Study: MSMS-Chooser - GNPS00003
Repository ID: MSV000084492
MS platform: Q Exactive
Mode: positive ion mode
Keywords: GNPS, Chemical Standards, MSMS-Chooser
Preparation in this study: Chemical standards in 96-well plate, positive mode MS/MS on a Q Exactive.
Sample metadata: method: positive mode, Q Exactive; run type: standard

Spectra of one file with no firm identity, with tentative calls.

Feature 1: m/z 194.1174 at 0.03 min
194.1178 | 1000 (precursor)
135.0443 | 466 (C8H7O2+)
84.9603 | 242
58.0660 | 171 (C3H8N+)
102.9707 | 47
107.0496 | 23 (C7H7O+)
64.9781 | 20
[M]+ of C11H16NO2; best candidate, uncertain: (4-carboxyphenyl)methyl-trimethylazanium, C[N+](C)(C)Cc1ccc(C(=O)O)cc1.
Candidates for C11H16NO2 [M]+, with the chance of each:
  0.53 (4-carboxyphenyl)methyl-trimethylazanium, C[N+](C)(C)Cc1ccc(C(=O)O)cc1
  0.05 (3-carboxyphenyl)methyl-trimethylazanium, C[N+](C)(C)Cc1cccc(C(=O)O)c1
  0.42 something else

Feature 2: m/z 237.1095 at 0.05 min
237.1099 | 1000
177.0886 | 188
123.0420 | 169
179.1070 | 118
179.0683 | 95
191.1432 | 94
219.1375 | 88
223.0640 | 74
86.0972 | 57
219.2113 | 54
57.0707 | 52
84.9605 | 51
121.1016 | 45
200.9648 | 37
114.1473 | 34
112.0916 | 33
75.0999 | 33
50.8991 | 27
Precursor loses C2H4O2 to 177.0886. Small ions: 121.1016 C9H13+, 57.0707 C4H9+.

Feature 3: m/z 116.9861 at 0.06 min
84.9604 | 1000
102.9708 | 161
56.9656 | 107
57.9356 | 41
Reads as inorganic or metal-containing ion.

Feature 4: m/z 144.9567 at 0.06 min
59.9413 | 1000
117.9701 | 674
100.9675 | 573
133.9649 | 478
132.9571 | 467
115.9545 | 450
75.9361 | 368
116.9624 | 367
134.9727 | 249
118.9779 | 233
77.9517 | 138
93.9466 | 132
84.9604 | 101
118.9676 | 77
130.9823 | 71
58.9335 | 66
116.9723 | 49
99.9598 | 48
Reads as inorganic or metal-containing ion.

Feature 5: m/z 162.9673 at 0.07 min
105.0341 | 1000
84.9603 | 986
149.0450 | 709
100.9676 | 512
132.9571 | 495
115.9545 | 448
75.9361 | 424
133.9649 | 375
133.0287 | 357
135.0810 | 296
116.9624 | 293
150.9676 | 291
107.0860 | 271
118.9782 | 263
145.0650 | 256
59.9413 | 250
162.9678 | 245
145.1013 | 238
Reads as inorganic or metal-containing ion.

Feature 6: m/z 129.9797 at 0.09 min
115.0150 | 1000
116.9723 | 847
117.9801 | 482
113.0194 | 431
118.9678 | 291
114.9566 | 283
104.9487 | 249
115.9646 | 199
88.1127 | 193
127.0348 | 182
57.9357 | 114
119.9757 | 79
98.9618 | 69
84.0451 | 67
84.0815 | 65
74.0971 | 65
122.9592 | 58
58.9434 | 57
Reads as inorganic or metal-containing ion.

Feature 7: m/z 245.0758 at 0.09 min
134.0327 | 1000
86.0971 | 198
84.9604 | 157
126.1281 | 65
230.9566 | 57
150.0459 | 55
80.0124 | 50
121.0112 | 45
Small ions: 86.0971 C5H12N+. Often a marker: 86.0971 (leucine or isoleucine immonium); isomers are possible.

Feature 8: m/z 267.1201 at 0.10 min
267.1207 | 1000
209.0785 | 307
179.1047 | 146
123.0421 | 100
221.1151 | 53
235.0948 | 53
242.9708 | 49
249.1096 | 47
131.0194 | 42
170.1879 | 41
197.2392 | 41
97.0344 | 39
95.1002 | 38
Precursor loses H2O to 249.1096, CH4O to 235.0948, CH2O2 to 221.1151.

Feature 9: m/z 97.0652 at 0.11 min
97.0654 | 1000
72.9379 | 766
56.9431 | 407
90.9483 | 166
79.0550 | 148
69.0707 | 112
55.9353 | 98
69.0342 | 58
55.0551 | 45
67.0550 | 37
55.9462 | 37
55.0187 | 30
Ion formula probably C6H9O+. This spectrum alone may not be enough to confirm it.

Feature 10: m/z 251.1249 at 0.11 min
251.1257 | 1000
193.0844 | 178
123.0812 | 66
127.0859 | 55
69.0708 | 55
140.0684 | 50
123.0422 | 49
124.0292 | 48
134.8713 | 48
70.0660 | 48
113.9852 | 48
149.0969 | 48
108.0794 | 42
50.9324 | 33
Small ions: 123.0812 C8H11O+, 70.0660 C4H8N+. Often a marker: 70.0660 (proline immonium); isomers are possible.

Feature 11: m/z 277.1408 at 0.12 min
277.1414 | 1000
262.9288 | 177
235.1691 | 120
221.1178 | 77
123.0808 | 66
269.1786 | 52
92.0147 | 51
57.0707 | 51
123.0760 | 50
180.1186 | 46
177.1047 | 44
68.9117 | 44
Small ions: 123.0808 C8H11O+, 57.0707 C4H9+.

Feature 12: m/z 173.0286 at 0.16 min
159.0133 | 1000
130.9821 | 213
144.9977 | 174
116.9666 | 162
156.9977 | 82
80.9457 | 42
Probably not a sample metabolite as such: magnesium adduct ion, MgC4H6N4ONa+.

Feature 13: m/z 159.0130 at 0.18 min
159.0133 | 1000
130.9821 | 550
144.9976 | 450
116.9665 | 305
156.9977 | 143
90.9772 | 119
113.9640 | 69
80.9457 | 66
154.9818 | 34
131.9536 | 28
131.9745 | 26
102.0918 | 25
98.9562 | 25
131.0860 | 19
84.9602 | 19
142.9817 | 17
Reads as inorganic or metal-containing ion.

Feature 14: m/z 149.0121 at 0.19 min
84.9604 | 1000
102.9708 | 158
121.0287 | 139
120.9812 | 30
Precursor loses C2H6O to 102.9708.

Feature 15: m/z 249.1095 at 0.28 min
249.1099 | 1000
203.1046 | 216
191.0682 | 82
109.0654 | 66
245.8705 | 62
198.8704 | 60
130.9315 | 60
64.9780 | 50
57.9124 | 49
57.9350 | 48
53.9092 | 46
Precursor loses CH2O2 to 203.1046. Small ions: 109.0654 C7H9O+.

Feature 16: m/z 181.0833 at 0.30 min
123.0420 | 1000 (C5H8NaO2+)
181.0838 | 585 (precursor)
159.0134 | 146
84.9604 | 111
123.0808 | 82 (C8H11O+)
149.0235 | 44
121.1014 | 39
158.0169 | 36
107.0861 | 31
Ion formula probably C8H14NaO3+.
Candidates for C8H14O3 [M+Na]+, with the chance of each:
  0.27 1-hydroxypropyl 2-methylbut-2-enoate, CC=C(C)C(=O)OC(O)CC
  0.09 4-hydroxy-4-methylheptane-2,6-dione, CC(=O)CC(C)(O)CC(C)=O
  0.07 1-hydroxypropyl 3-methylbut-2-enoate, CCC(O)OC(=O)C=C(C)C
  0.06 6-hydroxy-6-methylheptane-2,4-dione, CC(=O)CC(=O)CC(C)(C)O
  0.51 something else
